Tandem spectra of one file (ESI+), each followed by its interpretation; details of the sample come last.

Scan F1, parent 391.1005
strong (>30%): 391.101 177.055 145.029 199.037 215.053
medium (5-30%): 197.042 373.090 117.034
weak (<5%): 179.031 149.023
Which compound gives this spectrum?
Likely 3-O-Feruloylquinic acid, COc1cc(C=CC(=O)OC2CC(O)(C(=O)O)CC(O)C2O)ccc1O (C17H20O9, [M+Na]+). Class: Organooxygen compounds. Retention 9.1 min.
Annotated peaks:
117.034: C8H5O+
145.029: C9H5O2+
177.055: C10H9O3+ feruloyl acylium
197.042: C7H10NaO5+ loss of C10H10O4
199.037: C10H8NaO3+ loss of C7H12O6
215.053: C7H12NaO6+ loss of C10H8O3
373.090: C17H18NaO8+ loss of H2O
391.101: precursor
Ranked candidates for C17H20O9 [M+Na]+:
3-O-Feruloylquinic acid, COc1cc(C=CC(=O)OC2CC(O)(C(=O)O)CC(O)C2O)ccc1O: 0.71
4-Feruloylquinic acid, COc1cc(C=CC(=O)OC2C(O)CC(O)(C(=O)O)CC2O)ccc1O: 0.09
something else: 0.20

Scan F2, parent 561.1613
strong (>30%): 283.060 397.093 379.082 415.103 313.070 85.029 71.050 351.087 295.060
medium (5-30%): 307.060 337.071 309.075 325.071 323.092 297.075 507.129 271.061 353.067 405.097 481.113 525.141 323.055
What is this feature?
Likely cassiaoccidentalin A, CC1OC(c2c(O)cc3oc(-c4ccc(O)cc4)cc(=O)c3c2O)C(OC2OC(C)C(O)C(O)C2O)C(=O)C1O or a close isomer (C27H28O13, [M+H]+). Class: Flavonoids. Retention 9.1 min.
Annotated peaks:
71.050: C4H7O+
85.029: C4H5O2+
271.061: C15H11O5+
283.060: C16H11O5+
295.060: C17H11O5+
297.075: C17H13O5+
307.060: C18H11O5+
309.075: C18H13O5+
313.070: C17H13O6+
323.055: C18H11O6+
323.092: C19H15O5+
325.071: C18H13O6+
337.071: C19H13O6+
351.087: C20H15O6+
353.067: C19H13O7+
379.082: C21H15O7+ loss of C6H14O6
397.093: C21H17O8+ loss of C6H12O5
415.103: C21H19O9+ loss of C6H10O4
481.113: C25H21O10+ loss of C2H8O3
507.129: C27H23O10+ loss of 3 H2O
525.141: C27H25O11+ loss of 2 H2O

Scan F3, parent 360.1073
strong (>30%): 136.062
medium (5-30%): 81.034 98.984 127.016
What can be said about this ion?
Tentatively CCOP(=O)(O)OCC1OC(n2cnc3c(N)ncnc32)CC1O or a related isomer (C12H18N5O6P, [M+H]+). Class: Purine nucleotides. Retention 9.1 min.
Annotated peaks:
81.034: C5H5O+
98.984: H4O4P+
127.016: C2H8O4P+
136.062: C5H6N5+
Ranked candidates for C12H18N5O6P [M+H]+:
CCOP(=O)(O)OCC1OC(n2cnc3c(N)ncnc32)CC1O: 0.23
CCOP(=O)(O)OC1CC(n2cnc3c(N)ncnc32)OC1CO: 0.15
something else: 0.62

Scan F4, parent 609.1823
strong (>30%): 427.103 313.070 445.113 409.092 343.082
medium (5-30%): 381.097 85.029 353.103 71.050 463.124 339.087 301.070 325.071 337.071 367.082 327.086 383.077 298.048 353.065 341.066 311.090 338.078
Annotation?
Tentatively COc1cc2oc(-c3ccc(O)c(O)c3)cc(=O)c2c(O)c1C1OC(CO)C(O)C(O)C1OC1OC(C)C(O)C(O)C1O or a related isomer (C28H32O15, [M+H]+). Class: Flavonoids. Retention 9.1 min.
Annotated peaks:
71.050: C4H7O+
85.029: C4H5O2+
301.070: C16H13O6+
311.090: C18H15O5+
313.070: C17H13O6+
325.071: C18H13O6+
327.086: C18H15O6+
337.071: C19H13O6+
339.087: C19H15O6+
341.066: C18H13O7+
343.082: C18H15O7+
353.065: C19H13O7+
353.103: C20H17O6+
367.082: C20H15O7+
381.097: C21H17O7+
383.077: C20H15O8+
427.103: C22H19O9+ loss of C6H14O6
445.113: C22H21O10+ loss of C6H12O5
463.124: C22H23O11+ loss of C6H10O4

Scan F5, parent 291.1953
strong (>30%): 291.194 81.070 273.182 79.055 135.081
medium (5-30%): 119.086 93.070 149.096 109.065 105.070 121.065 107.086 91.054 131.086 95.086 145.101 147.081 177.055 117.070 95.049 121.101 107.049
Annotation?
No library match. No confident formula. By mass alone: 149.096 C10H13O+, 145.101 C11H13+, 135.081 C9H11O+, 131.086 C10H11+, 121.101 C9H13+, 121.065 C8H9O+, 119.086 C9H11+, 117.070 C9H9+, 109.065 C7H9O+, 107.086 C8H11+, 107.049 C7H7O+, 105.070 C8H9+, 95.086 C7H11+, 95.049 C6H7O+, 93.070 C7H9+, 91.054 C7H7+, 81.070 C6H9+, 79.055 C6H7+. Often a marker: 91.054 (benzyl or tropylium); isomers are possible. Retention 9.1 min.

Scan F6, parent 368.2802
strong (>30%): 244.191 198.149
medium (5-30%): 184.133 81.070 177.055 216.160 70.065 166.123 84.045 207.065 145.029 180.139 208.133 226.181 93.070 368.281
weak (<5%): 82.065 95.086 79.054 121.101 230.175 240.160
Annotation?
Ion formula probably C21H38NO4+. Retention 9.2 min.
Annotated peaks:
70.065: C4H8N+
79.054: C6H7+
81.070: C6H9+
82.065: C5H8N+
84.045: C4H6NO+
93.070: C7H9+
95.086: C7H11+
121.101: C9H13+
145.029: C9H5O2+
166.123: C10H16NO+
177.055: C10H9O3+ loss of C11H29NO
180.139: C11H18NO+ loss of C10H20O3
184.133: C10H18NO2+ loss of C11H20O2
198.149: C11H20NO2+ loss of C10H18O2
208.133: C12H18NO2+ loss of C9H20O2
216.160: C11H22NO3+ loss of C10H16O
226.181: C13H24NO2+ loss of C8H14O2
230.175: C12H24NO3+ loss of C9H14O
240.160: C13H22NO3+ loss of C8H16O
244.191: C13H26NO3+ loss of C8H12O
368.281: precursor

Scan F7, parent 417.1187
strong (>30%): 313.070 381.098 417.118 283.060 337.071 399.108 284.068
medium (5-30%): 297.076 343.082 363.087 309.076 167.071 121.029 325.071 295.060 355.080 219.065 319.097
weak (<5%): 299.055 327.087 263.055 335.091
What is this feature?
Tentatively CC1OC(c2c(O)cc(O)c3c(=O)cc(-c4ccc(O)cc4)oc23)C(O)C(O)C1O or a related isomer (C21H20O9, [M+H]+). Class: Flavonoids. Retention 9.2 min.
Annotated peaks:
121.029: C7H5O2+
167.071: C9H11O3+
219.065: C12H11O4+ loss of C9H10O5
263.055: C13H11O6+ loss of C8H10O3
283.060: C16H11O5+ loss of C5H10O4
284.068: C16H12O5+•
295.060: C17H11O5+ loss of C4H10O4
297.076: C17H13O5+ loss of C4H8O4
299.055: C16H11O6+ loss of C5H10O3
309.076: C18H13O5+ loss of C3H8O4
313.070: C17H13O6+ loss of C4H8O3
319.097: C20H15O4+ loss of CH6O5
325.071: C18H13O6+ loss of C3H8O3
327.087: C18H15O6+ loss of C3H6O3
335.091: C20H15O5+ loss of CH6O4
337.071: C19H13O6+ loss of C2H8O3
343.082: C18H15O7+ loss of C3H6O2
355.080: C19H15O7+ loss of C2H6O2
363.087: C21H15O6+ loss of 3 H2O
381.098: C21H17O7+ loss of 2 H2O
399.108: C21H19O8+ loss of H2O
417.118: precursor
Ranked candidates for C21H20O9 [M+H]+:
CC1OC(c2c(O)cc(O)c3c(=O)cc(-c4ccc(O)cc4)oc23)C(O)C(O)C1O: 0.28
something else: 0.72

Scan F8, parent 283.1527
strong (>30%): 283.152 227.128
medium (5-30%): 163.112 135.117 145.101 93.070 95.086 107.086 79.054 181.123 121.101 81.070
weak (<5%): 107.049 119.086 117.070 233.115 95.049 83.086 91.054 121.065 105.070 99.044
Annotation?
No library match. Candidate ion formulas, none certain: C13H24NaO5+ (score 0.09, explains 100%). By mass alone: 163.112 C11H15O+, 145.101 C11H13+, 135.117 C10H15+, 121.101 C9H13+, 121.065 C8H9O+, 119.086 C9H11+, 117.070 C9H9+, 107.086 C8H11+, 107.049 C7H7O+, 105.070 C8H9+, 95.086 C7H11+, 95.049 C6H7O+, 93.070 C7H9+, 91.054 C7H7+, 83.086 C6H11+, 81.070 C6H9+, 79.054 C6H7+. Retention 9.3 min.

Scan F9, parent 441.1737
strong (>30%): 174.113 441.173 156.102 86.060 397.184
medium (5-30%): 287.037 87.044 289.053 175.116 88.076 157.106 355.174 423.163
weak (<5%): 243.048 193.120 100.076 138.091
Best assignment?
Ion formula C19H30NaO10+; adduct and structure open. This scan alone may not settle the call. Much of the strong signal is not assigned to this ion. Retention 9.3 min.

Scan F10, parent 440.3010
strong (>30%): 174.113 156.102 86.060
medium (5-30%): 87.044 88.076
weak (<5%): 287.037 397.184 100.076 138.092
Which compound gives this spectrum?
Ion formula probably C24H42NO6+. Retention 9.3 min.
Annotated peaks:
86.060: C4H8NO+
87.044: C4H7O2+
88.076: C4H10NO+
156.102: C8H14NO2+
174.113: C8H16NO3+

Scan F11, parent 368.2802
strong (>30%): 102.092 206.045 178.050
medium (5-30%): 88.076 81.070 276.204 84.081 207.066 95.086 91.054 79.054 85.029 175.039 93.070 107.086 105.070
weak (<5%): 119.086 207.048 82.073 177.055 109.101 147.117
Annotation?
Ion formula probably C21H38NO4+. Retention 9.3 min.

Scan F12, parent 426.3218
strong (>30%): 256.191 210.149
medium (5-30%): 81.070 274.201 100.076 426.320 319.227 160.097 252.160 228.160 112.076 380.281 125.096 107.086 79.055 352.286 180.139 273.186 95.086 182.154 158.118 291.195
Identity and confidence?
Ion formula probably C24H44NO5+. Retention 9.4 min.
Annotated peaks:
79.055: C6H7+
81.070: C6H9+
95.086: C7H11+
100.076: C5H10NO+
107.086: C8H11+
112.076: C6H10NO+
125.096: C8H13O+
158.118: C8H16NO2+
160.097: C7H14NO3+
180.139: C11H18NO+
182.154: C11H20NO+
210.149: C12H20NO2+
228.160: C12H22NO3+ loss of C12H22O2
252.160: C14H22NO3+ loss of C10H22O2
256.191: C14H26NO3+ loss of C10H18O2
274.201: C14H28NO4+ loss of C10H16O
352.286: C21H38NO3+ loss of C3H6O2
380.281: C22H38NO4+ loss of C2H6O
426.320: precursor

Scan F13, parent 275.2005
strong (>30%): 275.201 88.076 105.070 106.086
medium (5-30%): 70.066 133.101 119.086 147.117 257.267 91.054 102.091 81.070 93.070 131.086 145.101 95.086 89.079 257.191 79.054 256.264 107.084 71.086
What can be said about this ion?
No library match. No confident formula. Losses from the precursor: H2O to 257.191. By mass alone: 147.117 C11H15+, 145.101 C11H13+, 133.101 C10H13+, 131.086 C10H11+, 119.086 C9H11+, 105.070 C8H9+, 95.086 C7H11+, 93.070 C7H9+, 91.054 C7H7+, 81.070 C6H9+, 79.054 C6H7+, 71.086 C5H11+, 70.066 C4H8N+. Often a marker: 91.054 (benzyl or tropylium), 70.066 (proline immonium); isomers are possible. Retention 9.4 min.

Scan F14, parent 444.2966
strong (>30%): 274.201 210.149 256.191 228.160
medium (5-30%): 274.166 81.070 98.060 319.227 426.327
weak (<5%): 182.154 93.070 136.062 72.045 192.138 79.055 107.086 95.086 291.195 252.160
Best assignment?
C23H42NO7+; most likely C23H41NO7 as [M+H]+. No structure assigned. This scan alone may not settle the call. Retention 9.4 min.
Annotated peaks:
72.045: C3H6NO+
81.070: C6H9+
93.070: C7H9+
98.060: C5H8NO+
182.154: C11H20NO+
192.138: C12H18NO+
210.149: C12H20NO2+
228.160: C12H22NO3+
256.191: C14H26NO3+ loss of C9H16O4
274.166: C13H24NO5+ loss of C10H18O2
274.201: C14H28NO4+ loss of C9H14O3
319.227: C20H31O3+ loss of C3H11NO4

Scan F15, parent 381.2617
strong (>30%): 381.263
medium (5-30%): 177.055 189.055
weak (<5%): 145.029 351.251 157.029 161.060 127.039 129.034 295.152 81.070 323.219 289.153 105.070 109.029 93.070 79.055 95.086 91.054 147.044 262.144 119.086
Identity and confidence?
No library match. No confident formula. Losses from the precursor: CH2O to 351.251. By mass alone: 127.039 C6H7O3+, 119.086 C9H11+, 109.029 C6H5O2+, 105.070 C8H9+, 95.086 C7H11+, 93.070 C7H9+, 91.054 C7H7+, 81.070 C6H9+, 79.055 C6H7+. Often a marker: 91.054 (benzyl or tropylium); isomers are possible. Retention 9.5 min.

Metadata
Source given for the study: Solanum lycopersicum
Acquired on: Q Exactive
Study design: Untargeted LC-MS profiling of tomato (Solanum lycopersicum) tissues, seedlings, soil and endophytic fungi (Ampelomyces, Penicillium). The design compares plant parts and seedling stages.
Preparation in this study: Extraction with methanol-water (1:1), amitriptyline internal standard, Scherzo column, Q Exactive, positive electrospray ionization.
Extract: methanol-water (1:1)
Material: soil
Method: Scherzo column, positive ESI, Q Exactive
Data set: Tomato Endophyte Positive Mode
Keywords: Tomato, Endophyte
Accession: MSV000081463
